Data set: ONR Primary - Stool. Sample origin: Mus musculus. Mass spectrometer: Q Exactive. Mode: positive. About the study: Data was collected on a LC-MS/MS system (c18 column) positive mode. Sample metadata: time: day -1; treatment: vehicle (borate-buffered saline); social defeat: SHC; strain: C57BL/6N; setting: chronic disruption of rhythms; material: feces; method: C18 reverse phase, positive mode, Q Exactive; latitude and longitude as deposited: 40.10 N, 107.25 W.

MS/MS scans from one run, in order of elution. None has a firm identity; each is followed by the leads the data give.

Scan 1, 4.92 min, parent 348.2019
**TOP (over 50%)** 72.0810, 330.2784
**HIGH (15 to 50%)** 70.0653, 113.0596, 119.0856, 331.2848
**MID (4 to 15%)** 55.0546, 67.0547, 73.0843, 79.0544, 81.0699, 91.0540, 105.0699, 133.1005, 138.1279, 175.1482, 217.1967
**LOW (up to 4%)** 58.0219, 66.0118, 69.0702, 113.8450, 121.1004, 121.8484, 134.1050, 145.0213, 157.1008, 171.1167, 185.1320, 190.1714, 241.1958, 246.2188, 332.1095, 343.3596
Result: Tentative composition C16H30NO7+. Estimated probability 0.73.
Peak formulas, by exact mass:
  m/z 175.1482 C13H19+
  m/z 133.1005 C10H13+
  m/z 119.0856 C9H11+
  m/z 113.0596 C6H9O2+
  m/z 105.0699 C8H9+
  m/z 91.0540 C7H7+
  m/z 81.0699 C6H9+
  m/z 79.0544 C6H7+
  m/z 67.0547 C5H7+
  m/z 55.0546 C4H7+

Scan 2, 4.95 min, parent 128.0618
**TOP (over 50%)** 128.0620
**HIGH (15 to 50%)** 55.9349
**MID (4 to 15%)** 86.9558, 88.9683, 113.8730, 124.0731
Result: Reads as inorganic or metal-containing ion. This scan alone may not settle the call. Estimated probability 0.78.

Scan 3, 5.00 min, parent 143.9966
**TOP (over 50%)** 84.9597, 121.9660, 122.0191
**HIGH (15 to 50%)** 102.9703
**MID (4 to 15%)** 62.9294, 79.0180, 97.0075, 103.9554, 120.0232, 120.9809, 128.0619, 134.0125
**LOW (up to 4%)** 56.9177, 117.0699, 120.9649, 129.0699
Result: Reads as inorganic or metal-containing ion. Estimated probability 0.80.

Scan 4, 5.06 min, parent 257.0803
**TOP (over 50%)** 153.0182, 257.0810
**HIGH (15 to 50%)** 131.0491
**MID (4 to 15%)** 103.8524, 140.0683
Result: Likely formula C15H12O4 ([M+H]+, ion C15H13O4+). Estimated probability 0.98.
Chance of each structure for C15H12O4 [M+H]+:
  O=C1CC(=C2C=CCC=C2)Oc2cc(O)cc(O)c21 (in silico) (0.10)
  Pinocembrin chalcone, O=C(C=Cc1ccccc1)c1c(O)cc(O)cc1O (0.07)
  other (0.83)
Peak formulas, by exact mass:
  m/z 257.0810 precursor
  m/z 153.0182 C7H5O4+
  m/z 131.0491 C9H7O+

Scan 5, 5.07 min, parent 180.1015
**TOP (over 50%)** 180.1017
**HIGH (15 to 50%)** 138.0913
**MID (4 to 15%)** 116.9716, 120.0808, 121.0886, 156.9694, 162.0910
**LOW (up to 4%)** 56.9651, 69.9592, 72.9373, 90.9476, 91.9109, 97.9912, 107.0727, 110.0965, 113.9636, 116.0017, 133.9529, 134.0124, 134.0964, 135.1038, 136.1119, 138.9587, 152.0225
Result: Composition C10H14NO2+; not identified further. This scan alone may not settle the call. Estimated probability 0.93.
Peak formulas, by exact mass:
  m/z 180.1017 precursor
  m/z 162.0910 C10H12NO+ loss of H2O
  m/z 138.0913 C8H12NO+ loss of C2H2O
  m/z 136.1119 C9H14N+ loss of CO2
  m/z 134.0964 C9H12N+ loss of CH2O2
  m/z 121.0886 C8H11N+•
  m/z 120.0808 C8H10N+ loss of C2H4O2
  m/z 110.0965 C7H12N+ loss of C3H2O2

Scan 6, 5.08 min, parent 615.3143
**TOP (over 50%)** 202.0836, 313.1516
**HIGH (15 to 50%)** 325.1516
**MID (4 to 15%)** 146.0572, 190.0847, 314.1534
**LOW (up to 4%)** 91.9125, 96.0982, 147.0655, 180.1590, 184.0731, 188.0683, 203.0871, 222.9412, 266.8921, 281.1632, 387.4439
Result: [M+Na]+ of C33H44N4O6, probably Urobilinogen, CCC1=C(C)C(Cc2[nH]c(Cc3[nH]c(CC4NC(=O)C(C)=C4CC)c(C)c3CCC(=O)O)c(CCC(=O)O)c2C)NC1=O. Class: Tetrapyrroles and derivatives. Estimated probability 0.74.
Chance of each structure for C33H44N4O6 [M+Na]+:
  Urobilinogen, CCC1=C(C)C(Cc2[nH]c(Cc3[nH]c(CC4NC(=O)C(C)=C4CC)c(C)c3CCC(=O)O)c(CCC(=O)O)c2C)NC1=O (0.74)
  CCC1=C(C)C(Cc2[nH]c(Cc3[nH]c(CC4NC(=O)C(CC)=C4C)c(C)c3CCC(=O)O)c(CCC(=O)O)c2C)NC1=O (0.08)
  other (0.18)
Peak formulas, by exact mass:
  m/z 202.0836 C10H13NNaO2+
  m/z 146.0572 C7H9NNaO+

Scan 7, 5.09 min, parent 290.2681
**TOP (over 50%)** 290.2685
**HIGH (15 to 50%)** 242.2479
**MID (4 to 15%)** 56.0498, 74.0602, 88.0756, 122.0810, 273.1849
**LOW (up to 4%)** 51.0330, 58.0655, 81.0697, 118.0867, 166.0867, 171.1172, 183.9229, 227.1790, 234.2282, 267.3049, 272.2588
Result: Likely formula C16H35NO3 ([M+H]+, ion C16H36NO3+). Class: Organonitrogen compounds. Estimated probability 0.86.
Chance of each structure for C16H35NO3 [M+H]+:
  N,N-bis(2-hydroxyethyl)dodecan-1-amine oxide, CCCCCCCCCCCC[N+]([O-])(CCO)CCO (0.49)
  other (0.51)
Peak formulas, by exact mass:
  m/z 290.2685 precursor
  m/z 272.2588 C16H34NO2+ loss of H2O
  m/z 242.2479 C15H32NO+ loss of CH4O2
  m/z 122.0810 C4H12NO3+
  m/z 118.0867 C5H12NO2+
  m/z 88.0756 C4H10NO+
  m/z 81.0697 C6H9+
  m/z 74.0602 C3H8NO+
  m/z 58.0655 C3H8N+
  m/z 56.0498 C3H6N+

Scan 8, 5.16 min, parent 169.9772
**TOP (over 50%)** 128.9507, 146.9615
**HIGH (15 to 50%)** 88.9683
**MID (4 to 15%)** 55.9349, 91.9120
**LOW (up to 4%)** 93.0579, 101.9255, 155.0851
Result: Reads as inorganic or metal-containing ion. Estimated probability 0.80.

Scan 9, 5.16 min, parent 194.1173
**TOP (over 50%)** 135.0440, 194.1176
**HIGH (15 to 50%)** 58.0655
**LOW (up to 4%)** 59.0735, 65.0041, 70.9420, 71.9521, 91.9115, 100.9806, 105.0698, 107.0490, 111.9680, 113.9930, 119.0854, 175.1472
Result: Tentatively (4-carboxyphenyl)methyl-trimethylazanium, C[N+](C)(C)Cc1ccc(C(=O)O)cc1 (C11H16NO2, [M]+). Estimated probability 0.58.
Chance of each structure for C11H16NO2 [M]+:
  (4-carboxyphenyl)methyl-trimethylazanium, C[N+](C)(C)Cc1ccc(C(=O)O)cc1 (0.58)
  (3-carboxyphenyl)methyl-trimethylazanium, C[N+](C)(C)Cc1cccc(C(=O)O)c1 (0.06)
  other (0.36)
Peak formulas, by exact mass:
  m/z 194.1176 precursor
  m/z 135.0440 C8H7O2+ loss of C3H9N
  m/z 107.0490 C7H7O+ loss of C4H9NO
  m/z 58.0655 C3H8N+

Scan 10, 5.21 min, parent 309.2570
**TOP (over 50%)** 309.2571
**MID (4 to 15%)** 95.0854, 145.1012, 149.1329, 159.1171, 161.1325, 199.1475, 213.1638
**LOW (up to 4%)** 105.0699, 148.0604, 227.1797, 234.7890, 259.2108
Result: Composition C23H33+; not identified further. This scan alone may not settle the call. Estimated probability 0.95.
Peak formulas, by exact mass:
  m/z 309.2571 precursor
  m/z 227.1797 C17H23+ loss of C6H10
  m/z 213.1638 C16H21+ loss of C7H12
  m/z 199.1475 C15H19+
  m/z 161.1325 C12H17+
  m/z 159.1171 C12H15+
  m/z 149.1329 C11H17+
  m/z 145.1012 C11H13+
  m/z 105.0699 C8H9+
  m/z 95.0854 C7H11+

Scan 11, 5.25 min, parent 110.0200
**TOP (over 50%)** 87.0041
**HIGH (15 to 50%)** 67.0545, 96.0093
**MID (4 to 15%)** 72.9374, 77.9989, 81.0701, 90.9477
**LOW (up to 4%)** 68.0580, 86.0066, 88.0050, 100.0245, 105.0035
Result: No formula scored well. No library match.

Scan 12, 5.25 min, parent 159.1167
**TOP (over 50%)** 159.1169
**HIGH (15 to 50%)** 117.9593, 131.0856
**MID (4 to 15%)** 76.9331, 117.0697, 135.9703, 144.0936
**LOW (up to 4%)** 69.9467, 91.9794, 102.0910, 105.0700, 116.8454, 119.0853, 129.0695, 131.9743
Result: Composition C12H15+; not identified further. Estimated probability 1.00.
Peak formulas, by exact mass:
  m/z 159.1169 precursor
  m/z 144.0936 C11H12+•
  m/z 131.0856 C10H11+ loss of C2H4
  m/z 129.0695 C10H9+ loss of C2H6
  m/z 119.0853 C9H11+ loss of C3H4
  m/z 117.0697 C9H9+ loss of C3H6
  m/z 105.0700 C8H9+ loss of C4H6

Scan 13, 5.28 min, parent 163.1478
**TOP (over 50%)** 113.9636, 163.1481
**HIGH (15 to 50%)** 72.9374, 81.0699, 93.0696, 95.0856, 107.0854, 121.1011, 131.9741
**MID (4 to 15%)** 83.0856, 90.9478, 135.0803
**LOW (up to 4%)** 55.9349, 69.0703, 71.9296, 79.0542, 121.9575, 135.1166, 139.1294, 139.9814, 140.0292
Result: Composition C12H19+; not identified further. This scan alone may not settle the call.

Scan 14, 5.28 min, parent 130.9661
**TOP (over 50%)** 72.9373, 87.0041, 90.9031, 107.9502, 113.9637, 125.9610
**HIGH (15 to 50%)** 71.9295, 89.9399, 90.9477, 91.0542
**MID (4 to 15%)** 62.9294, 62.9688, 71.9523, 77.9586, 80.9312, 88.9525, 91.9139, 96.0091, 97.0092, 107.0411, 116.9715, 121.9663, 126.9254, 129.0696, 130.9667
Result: Reads as inorganic or metal-containing ion. Estimated probability 0.80.

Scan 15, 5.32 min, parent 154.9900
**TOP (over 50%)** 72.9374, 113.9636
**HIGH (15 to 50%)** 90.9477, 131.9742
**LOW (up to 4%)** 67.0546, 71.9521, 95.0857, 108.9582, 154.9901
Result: Reads as inorganic or metal-containing ion. Estimated probability 0.80.

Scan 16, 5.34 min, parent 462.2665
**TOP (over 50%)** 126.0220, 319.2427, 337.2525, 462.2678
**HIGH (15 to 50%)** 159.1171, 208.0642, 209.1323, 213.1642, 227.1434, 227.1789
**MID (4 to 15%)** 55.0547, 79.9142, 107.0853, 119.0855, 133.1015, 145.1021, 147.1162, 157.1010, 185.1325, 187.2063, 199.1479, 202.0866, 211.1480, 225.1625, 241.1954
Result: Tentative composition C26H40NO4S+. Estimated probability 0.64.
Peak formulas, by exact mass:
  m/z 462.2678 precursor
  m/z 337.2525 C24H33O+
  m/z 319.2427 C24H31+
  m/z 241.1954 C18H25+
  m/z 227.1789 C17H23+
  m/z 227.1434 C16H19O+
  m/z 213.1642 C16H21+
  m/z 211.1480 C16H19+
  m/z 209.1323 C16H17+
  m/z 208.0642 C7H14NO4S+
  m/z 202.0866 C12H12NO2+
  m/z 199.1479 C15H19+
  m/z 187.2063 C12H27O+
  m/z 185.1325 C14H17+
  m/z 159.1171 C12H15+
  m/z 157.1010 C12H13+
  m/z 147.1162 C11H15+
  m/z 145.1021 C11H13+
  m/z 133.1015 C10H13+
  m/z 126.0220 C2H8NO3S+
  m/z 119.0855 C9H11+
  m/z 107.0853 C8H11+
  m/z 55.0547 C4H7+
